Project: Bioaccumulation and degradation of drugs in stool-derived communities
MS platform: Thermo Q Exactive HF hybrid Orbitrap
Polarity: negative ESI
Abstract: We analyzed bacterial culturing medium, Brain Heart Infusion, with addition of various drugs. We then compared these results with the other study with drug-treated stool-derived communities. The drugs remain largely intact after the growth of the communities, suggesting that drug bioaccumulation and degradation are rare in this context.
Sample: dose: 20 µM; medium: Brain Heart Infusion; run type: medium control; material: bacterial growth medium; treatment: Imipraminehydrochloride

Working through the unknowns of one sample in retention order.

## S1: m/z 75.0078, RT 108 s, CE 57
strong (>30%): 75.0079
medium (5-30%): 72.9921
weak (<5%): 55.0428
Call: Composition C2H3O3-; not identified further. A better scan would help confirm this.

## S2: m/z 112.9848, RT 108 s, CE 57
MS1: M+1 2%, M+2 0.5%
strong (>30%): 68.9949 [CF3- loss of CO2]
weak (<5%): 59.1511 112.9850 [C2F3O2- precursor]
Call: Likely Trifluoroacetic acid, O=C(O)C(F)(F)F (C2HF3O2, [M-H]-). Likely class: Carboxylic acids and derivatives. A better scan would help confirm this.
Chance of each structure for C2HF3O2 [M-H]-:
Trifluoroacetic acid, O=C(O)C(F)(F)F: 0.77
other: 0.23

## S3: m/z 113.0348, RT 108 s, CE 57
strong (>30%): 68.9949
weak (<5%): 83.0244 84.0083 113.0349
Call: Composition C4H5N2O2-; not identified further. Possibly formed in the source. Some main peaks are unassigned, so the spectrum may be mixed. The spectrum may be mixed.

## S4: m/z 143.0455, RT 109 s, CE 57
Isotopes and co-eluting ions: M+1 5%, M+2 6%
strong (>30%): 50.4650 75.0079 [C2H3O3- loss of C3H4N2] 113.0348 [C4H5N2O2- loss of CH2O]
Call: C5H7N2O3-; most likely C5H8N2O3 as [M-H]-. No structure assigned.

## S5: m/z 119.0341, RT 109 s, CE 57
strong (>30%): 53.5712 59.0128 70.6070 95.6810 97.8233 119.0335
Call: Composition C4H7O4-; not identified further. A better scan would help confirm this.

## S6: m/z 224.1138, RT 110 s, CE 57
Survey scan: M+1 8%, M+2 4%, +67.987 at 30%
strong (>30%): 75.0079 [C2H3O3- loss of C6H15NO3]
medium (5-30%): 76.6229 87.7370 152.3429
Call: Tentative composition C8H18NO6-. A better scan would help confirm this.

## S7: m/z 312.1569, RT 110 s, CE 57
strong (>30%): 134.0465 [C4H8NO4- loss of C10H14N2O]
medium (5-30%): 88.0392 [C3H6NO2-] 107.0353 [C3H7O4-] 130.0865 [C6H12NO2- loss of C8H10N2O3] 266.0886 312.1560 [C14H22N3O5- precursor]
weak (<5%): 88.0451 92.0241 134.0212 223.1076 [C11H15N2O3- loss of C3H7NO2] 268.1651
Call: C14H22N3O5-; most likely C14H23N3O5 as [M-H]-. No structure assigned. A better scan would help confirm this. The spectrum may be mixed.
Chance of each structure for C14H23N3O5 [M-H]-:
CCC(C)C(NC(=O)C1CCC(=O)N1)C(=O)NC(C)C(=O)O (in silico): 0.09
CC(C)CC(NC(=O)C1CCC(=O)N1)C(=O)NC(C)C(=O)O (in silico): 0.04
other: 0.87

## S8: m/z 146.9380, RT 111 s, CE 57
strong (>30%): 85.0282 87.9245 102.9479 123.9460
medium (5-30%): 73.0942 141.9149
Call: Reads as iron adduct ion (FeC2H3O4-).

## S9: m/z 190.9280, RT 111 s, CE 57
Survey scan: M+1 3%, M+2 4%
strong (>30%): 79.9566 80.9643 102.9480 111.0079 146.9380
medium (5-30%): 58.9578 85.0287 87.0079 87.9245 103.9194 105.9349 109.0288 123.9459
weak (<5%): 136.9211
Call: Likely inorganic or metal-containing ion.

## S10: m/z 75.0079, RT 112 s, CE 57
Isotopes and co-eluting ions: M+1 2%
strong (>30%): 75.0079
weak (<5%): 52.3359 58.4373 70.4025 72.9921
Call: Composition C2H3O3-; not identified further. A better scan would help confirm this.

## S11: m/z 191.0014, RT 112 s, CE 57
strong (>30%): 79.9564 80.9643 [HO3S- loss of C6H6O2] 102.9479 111.0079 [C5H3O3- loss of CH4O2S] 146.9380
medium (5-30%): 58.9578 85.0284 [C4H5O2- loss of C2H2O3S] 87.0077 [C3H3O3- loss of C3H4O2S] 87.9246 103.9195 109.0288 [C6H5O2- loss of H2O3S] 123.9452 191.0016 [C6H7O5S- precursor]
weak (<5%): 111.0311 118.9508 129.0184 [C5H5O4- loss of CH2OS] 130.0582 130.9980
Call: Tentative composition C6H7O5S-. The spectrum may be mixed.

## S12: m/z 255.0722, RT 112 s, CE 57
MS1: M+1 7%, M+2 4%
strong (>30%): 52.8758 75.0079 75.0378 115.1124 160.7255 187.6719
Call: Composition C8H15O9-; not identified further. A better scan would help confirm this. Some main peaks are unassigned, so the spectrum may be mixed.

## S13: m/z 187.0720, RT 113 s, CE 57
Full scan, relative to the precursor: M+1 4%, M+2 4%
strong (>30%): 99.0187 [C3H3N2O2- loss of C4H8O2] 113.0349 [C4H5N2O2- loss of C3H6O2]
medium (5-30%): 50.6433 58.2403 153.6031 169.5590
Call: Composition C7H11N2O4-; not identified further. A better scan would help confirm this.

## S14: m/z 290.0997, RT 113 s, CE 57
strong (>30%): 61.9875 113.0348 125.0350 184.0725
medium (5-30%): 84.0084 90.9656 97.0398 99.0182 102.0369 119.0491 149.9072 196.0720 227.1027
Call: Ranked ion formulas (unconfirmed): C10H16N3O7-, score 0.47.

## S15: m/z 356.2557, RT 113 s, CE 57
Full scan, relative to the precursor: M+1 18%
strong (>30%): 130.0867 [C6H12NO2-] 356.2561 [C18H34N3O4- precursor]
medium (5-30%): 80.0334 [CH6NO3-] 80.9965 [C4HO2-] 104.9407 141.1303 199.1807 [C11H23N2O- loss of C7H11NO3] 199.8786 292.7114
Call: Tentatively Ile-Ile-Leu, CCC(C)C(N)C(=O)NC(C(=O)NC(CC(C)C)C(=O)O)C(C)CC or a related isomer (C18H35N3O4, [M-H]-). A better scan would help confirm this.

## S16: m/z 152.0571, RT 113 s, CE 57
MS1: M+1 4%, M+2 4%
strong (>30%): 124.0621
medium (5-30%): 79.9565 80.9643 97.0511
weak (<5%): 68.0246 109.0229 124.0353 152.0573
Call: Tentative composition C5H6N5O-.

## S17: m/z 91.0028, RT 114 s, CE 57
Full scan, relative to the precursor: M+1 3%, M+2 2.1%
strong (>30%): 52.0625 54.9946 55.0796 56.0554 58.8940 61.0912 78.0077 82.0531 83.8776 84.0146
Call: Likely inorganic or metal-containing ion. A better scan would help confirm this.

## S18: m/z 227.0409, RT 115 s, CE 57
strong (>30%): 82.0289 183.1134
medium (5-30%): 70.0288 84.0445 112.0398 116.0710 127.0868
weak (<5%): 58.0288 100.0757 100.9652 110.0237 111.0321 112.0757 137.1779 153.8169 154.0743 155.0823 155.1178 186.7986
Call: Tentative composition C7H7N4O5-. Another ion of the same compound would help confirm this.

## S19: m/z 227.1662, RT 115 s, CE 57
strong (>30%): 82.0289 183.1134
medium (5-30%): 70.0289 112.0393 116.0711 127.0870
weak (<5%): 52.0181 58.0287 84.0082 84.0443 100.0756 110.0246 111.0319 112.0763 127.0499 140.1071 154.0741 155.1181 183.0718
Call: No annotation. The spectrum may be mixed.
